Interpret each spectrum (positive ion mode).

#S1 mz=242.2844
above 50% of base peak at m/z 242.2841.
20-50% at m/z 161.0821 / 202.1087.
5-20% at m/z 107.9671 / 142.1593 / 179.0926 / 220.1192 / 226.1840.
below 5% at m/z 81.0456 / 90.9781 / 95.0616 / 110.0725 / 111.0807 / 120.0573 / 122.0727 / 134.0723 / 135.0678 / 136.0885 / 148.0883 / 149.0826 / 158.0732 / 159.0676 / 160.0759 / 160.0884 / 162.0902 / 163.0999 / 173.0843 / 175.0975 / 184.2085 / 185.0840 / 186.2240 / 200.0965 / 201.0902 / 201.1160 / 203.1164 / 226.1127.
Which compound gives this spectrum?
Ion formula probably C16H36N+. tR 7.6 min.

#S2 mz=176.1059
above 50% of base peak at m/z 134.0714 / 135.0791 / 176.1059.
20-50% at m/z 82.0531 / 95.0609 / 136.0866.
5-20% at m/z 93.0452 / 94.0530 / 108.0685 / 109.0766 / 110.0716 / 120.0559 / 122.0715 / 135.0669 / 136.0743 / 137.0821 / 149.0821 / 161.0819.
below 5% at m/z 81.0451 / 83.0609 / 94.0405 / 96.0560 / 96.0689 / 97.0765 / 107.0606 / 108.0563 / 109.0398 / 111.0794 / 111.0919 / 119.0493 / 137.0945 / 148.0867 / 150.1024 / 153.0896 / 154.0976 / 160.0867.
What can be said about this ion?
Fragments with one fitting formula: 149.0821 C7H9N4+, 137.0821 C6H9N4+, 136.0866 C7H10N3+, 134.0714 C7H8N3+, 122.0715 C6H8N3+, 120.0559 C6H6N3+, 109.0766 C6H9N2+. tR 7.7 min.

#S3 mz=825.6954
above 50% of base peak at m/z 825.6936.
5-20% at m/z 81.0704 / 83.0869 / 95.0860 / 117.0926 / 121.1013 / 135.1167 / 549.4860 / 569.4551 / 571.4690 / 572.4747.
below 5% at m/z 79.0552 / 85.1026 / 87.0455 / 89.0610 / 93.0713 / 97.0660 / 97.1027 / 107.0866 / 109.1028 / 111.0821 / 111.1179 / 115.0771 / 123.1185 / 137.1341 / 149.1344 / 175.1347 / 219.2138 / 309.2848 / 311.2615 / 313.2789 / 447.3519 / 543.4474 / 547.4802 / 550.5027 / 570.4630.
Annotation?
Ion formula C51H94NaO6+; adduct and structure open. Another ion of the same compound would help confirm this. tR 7.6 min.

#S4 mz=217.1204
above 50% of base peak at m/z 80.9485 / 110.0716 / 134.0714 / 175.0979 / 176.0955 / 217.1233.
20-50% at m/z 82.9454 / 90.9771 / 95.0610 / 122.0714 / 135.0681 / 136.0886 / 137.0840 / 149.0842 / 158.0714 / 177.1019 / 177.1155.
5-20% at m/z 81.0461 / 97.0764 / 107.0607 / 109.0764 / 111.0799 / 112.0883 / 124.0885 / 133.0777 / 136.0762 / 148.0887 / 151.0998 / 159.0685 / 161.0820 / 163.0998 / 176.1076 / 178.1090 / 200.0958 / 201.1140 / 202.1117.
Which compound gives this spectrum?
Fragments with one fitting formula: 158.0714 C9H8N3+, 134.0714 C7H8N3+, 122.0714 C6H8N3+, 109.0764 C6H9N2+, 97.0764 C5H9N2+, 95.0610 C5H7N2+. tR 7.6 min.

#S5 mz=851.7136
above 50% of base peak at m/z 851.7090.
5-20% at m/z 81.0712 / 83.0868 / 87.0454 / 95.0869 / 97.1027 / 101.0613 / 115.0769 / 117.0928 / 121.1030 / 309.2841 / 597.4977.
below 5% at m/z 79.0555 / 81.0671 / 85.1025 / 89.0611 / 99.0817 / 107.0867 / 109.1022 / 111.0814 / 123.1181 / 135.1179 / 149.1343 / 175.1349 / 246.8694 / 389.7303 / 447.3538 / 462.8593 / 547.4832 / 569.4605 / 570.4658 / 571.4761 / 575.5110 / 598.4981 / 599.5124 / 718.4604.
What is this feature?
Ion formula probably C53H96NaO6+. Another ion of the same compound would help confirm this. tR 7.6 min.

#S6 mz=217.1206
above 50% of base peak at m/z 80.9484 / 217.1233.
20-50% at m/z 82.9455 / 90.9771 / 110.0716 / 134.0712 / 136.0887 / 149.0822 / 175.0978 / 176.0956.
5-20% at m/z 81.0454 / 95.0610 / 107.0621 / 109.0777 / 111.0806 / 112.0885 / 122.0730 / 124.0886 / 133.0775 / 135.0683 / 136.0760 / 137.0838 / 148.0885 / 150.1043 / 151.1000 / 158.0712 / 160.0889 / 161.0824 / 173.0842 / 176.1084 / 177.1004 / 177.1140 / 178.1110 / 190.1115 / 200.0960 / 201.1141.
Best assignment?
Fragments with one fitting formula: 161.0824 C8H9N4+, 158.0712 C9H8N3+, 149.0822 C7H9N4+, 134.0712 C7H8N3+, 111.0806 C7H11O+, 95.0610 C5H7N2+, 81.0454 C4H5N2+. tR 7.7 min.

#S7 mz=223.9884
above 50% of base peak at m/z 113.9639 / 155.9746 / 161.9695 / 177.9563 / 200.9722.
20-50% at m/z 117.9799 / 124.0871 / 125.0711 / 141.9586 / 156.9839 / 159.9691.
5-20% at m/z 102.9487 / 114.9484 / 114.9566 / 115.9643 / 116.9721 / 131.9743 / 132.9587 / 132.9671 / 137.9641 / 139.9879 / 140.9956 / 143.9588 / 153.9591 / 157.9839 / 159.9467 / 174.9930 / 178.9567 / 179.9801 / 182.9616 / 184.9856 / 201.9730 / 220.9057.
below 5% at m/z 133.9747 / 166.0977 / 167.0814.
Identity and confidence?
Likely inorganic or metal-containing ion. Estimated probability 0.80. tR 7.8 min.

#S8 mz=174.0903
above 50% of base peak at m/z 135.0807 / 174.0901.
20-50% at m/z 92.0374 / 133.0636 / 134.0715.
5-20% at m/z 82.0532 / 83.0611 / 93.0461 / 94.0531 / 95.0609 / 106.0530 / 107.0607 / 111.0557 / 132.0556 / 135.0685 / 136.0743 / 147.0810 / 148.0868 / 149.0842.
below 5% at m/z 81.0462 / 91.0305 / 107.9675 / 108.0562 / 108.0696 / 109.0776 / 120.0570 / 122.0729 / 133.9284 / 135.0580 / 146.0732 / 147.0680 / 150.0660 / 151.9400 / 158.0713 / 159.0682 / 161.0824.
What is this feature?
Fragments with one fitting formula: 161.0824 C8H9N4+, 158.0713 C9H8N3+, 134.0715 C7H8N3+, 132.0556 C7H6N3+, 107.0607 C6H7N2+. tR 7.7 min.

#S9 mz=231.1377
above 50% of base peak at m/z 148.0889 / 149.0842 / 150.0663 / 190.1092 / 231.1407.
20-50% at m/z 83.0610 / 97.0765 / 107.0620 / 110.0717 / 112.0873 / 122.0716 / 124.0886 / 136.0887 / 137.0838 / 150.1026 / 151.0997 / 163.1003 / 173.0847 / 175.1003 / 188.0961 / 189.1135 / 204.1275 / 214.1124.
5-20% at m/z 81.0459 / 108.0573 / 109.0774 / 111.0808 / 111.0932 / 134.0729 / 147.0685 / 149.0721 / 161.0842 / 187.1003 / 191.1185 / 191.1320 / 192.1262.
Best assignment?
Precursor loses NH3 to 214.1124, HCN to 204.1275. Fragments with one fitting formula: 111.0808 C7H11O+, 97.0765 C5H9N2+, 83.0610 C4H7N2+. tR 7.6 min.

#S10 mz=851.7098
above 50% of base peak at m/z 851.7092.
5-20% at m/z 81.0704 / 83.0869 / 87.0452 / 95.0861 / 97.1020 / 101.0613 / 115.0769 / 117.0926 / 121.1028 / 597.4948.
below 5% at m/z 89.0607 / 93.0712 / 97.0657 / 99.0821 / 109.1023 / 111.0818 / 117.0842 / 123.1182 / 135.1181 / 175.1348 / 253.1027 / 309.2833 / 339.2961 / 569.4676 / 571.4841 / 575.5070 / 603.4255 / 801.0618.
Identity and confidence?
Ion formula C53H96NaO6+; adduct and structure open. Another ion of the same compound would help confirm this. tR 7.5 min.

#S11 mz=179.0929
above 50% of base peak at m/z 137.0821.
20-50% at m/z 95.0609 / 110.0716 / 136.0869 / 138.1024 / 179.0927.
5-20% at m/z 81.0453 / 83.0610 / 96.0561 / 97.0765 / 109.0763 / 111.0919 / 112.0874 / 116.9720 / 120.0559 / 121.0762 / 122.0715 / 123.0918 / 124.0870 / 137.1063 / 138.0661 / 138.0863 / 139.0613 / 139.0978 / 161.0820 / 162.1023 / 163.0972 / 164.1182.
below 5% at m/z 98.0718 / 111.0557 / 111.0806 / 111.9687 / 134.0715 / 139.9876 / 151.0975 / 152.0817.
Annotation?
Likely formula C8H10N4O ([M+H]+, ion C8H11N4O+). Estimated probability 0.83. tR 7.6 min.
Fragment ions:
  m/z 81.0453 C4H5N2+
  m/z 83.0610 C4H7N2+
  m/z 95.0609 C5H7N2+
  m/z 96.0561 C4H6N3+
  m/z 97.0765 C5H9N2+
  m/z 98.0718 C4H8N3+
  m/z 109.0763 C6H9N2+
  m/z 110.0716 C5H8N3+
  m/z 111.0919 C6H11N2+
  m/z 112.0874 C5H10N3+
  m/z 120.0559 C6H6N3+
  m/z 121.0762 C7H9N2+
  m/z 122.0715 C6H8N3+
  m/z 124.0870 C6H10N3+
  m/z 134.0715 C7H8N3+
  m/z 136.0869 C7H10N3+
  m/z 137.0821 C6H9N4+
  m/z 138.0661 C6H8N3O+
  m/z 139.0613 C5H7N4O+
  m/z 161.0820 C8H9N4+
  m/z 179.0927 C8H11N4O+ precursor

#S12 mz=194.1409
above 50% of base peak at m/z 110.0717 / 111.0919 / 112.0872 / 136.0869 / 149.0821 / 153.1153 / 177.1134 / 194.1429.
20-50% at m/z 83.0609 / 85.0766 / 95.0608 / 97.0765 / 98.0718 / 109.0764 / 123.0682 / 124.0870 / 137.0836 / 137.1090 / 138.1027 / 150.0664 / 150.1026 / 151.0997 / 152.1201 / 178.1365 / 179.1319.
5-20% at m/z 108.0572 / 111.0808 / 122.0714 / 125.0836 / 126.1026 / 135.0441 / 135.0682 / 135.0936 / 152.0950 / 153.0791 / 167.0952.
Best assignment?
Precursor loses NH3 to 177.1134, C3H6 to 152.0950, C2H7N to 149.0821. Fragments with one fitting formula: 150.1026 C8H12N3+, 149.0821 C7H9N4+, 138.1027 C7H12N3+, 136.0869 C7H10N3+, 126.1026 C6H12N3+, 124.0870 C6H10N3+, 122.0714 C6H8N3+, 111.0919 C6H11N2+, 109.0764 C6H9N2+, 97.0765 C5H9N2+, 95.0608 C5H7N2+, 85.0766 C4H9N2+, 83.0609 C4H7N2+. tR 7.6 min.

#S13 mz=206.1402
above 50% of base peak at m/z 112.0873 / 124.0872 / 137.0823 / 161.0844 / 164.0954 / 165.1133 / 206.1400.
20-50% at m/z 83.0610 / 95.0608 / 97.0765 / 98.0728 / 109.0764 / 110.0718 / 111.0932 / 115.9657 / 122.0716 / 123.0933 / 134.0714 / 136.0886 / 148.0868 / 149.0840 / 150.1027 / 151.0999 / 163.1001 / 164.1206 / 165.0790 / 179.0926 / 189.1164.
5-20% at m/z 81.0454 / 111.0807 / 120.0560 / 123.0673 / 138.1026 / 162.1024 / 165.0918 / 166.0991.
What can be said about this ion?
Ion formula probably C10H16N5+. Estimated probability 0.68. tR 7.6 min.
Fragment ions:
  m/z 81.0454 C4H5N2+
  m/z 83.0610 C4H7N2+
  m/z 95.0608 C5H7N2+
  m/z 97.0765 C5H9N2+
  m/z 109.0764 C6H9N2+
  m/z 110.0718 C5H8N3+
  m/z 112.0873 C5H10N3+
  m/z 120.0560 C6H6N3+
  m/z 122.0716 C6H8N3+
  m/z 124.0872 C6H10N3+
  m/z 134.0714 C7H8N3+
  m/z 137.0823 C6H9N4+
  m/z 138.1026 C7H12N3+
  m/z 148.0868 C8H10N3+
  m/z 150.1027 C8H12N3+
  m/z 162.1024 C9H12N3+
  m/z 165.1133 C8H13N4+
  m/z 206.1400 C10H16N5+ precursor

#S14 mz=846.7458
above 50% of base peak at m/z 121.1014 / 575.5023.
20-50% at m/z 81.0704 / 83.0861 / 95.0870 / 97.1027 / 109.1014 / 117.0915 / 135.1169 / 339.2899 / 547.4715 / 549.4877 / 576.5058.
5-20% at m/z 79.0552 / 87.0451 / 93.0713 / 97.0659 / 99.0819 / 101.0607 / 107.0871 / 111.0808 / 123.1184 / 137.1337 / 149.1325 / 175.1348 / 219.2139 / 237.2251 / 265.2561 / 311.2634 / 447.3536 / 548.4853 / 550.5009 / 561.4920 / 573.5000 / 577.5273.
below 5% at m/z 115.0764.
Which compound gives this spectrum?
Fragments with one fitting formula: 149.1325 C11H17+, 135.1169 C10H15+, 117.0915 C6H13O2+, 111.0808 C7H11O+, 109.1014 C8H13+, 83.0861 C6H11+, 81.0704 C6H9+. tR 7.6 min.

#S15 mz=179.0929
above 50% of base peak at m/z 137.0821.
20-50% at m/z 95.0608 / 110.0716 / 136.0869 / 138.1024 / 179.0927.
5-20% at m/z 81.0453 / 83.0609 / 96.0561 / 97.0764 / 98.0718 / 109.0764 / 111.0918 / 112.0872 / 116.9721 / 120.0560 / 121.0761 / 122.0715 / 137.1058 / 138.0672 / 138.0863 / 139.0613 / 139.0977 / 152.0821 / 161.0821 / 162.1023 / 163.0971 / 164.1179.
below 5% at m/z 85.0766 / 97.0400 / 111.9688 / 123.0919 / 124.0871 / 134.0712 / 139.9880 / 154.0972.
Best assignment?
Likely formula C8H10N4O ([M+H]+, ion C8H11N4O+). Estimated probability 0.83. tR 7.7 min.
Fragment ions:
  m/z 81.0453 C4H5N2+
  m/z 83.0609 C4H7N2+
  m/z 95.0608 C5H7N2+
  m/z 96.0561 C4H6N3+
  m/z 97.0764 C5H9N2+
  m/z 98.0718 C4H8N3+
  m/z 109.0764 C6H9N2+
  m/z 110.0716 C5H8N3+
  m/z 111.0918 C6H11N2+
  m/z 112.0872 C5H10N3+
  m/z 120.0560 C6H6N3+
  m/z 121.0761 C7H9N2+
  m/z 122.0715 C6H8N3+
  m/z 124.0871 C6H10N3+
  m/z 134.0712 C7H8N3+
  m/z 136.0869 C7H10N3+
  m/z 137.0821 C6H9N4+
  m/z 138.0672 C6H8N3O+
  m/z 139.0613 C5H7N4O+
  m/z 152.0821 C7H10N3O+
  m/z 161.0821 C8H9N4+
  m/z 179.0927 C8H11N4O+ precursor

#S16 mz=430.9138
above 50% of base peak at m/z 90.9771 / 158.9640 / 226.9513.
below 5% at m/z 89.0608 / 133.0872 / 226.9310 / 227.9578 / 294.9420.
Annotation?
Likely salt cluster ion: C6H6O12Na7+. Estimated probability 0.84. tR 7.6 min.

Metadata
Organism: Homo sapiens
Acquired on: Q Exactive
Preparation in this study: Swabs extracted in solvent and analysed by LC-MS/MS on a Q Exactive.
Material: skin swab
Dataset: MS Group 3 through 3
Accession: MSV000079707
